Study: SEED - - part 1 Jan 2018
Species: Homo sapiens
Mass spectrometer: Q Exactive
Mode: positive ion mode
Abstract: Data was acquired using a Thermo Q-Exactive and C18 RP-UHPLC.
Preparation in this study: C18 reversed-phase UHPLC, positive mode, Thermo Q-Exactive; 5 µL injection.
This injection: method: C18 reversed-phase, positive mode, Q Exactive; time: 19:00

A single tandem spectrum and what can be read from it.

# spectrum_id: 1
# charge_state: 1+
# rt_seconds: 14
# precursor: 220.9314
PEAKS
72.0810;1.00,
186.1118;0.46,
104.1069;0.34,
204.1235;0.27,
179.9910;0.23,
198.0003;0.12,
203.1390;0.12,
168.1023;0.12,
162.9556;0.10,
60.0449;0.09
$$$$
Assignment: Unknown.
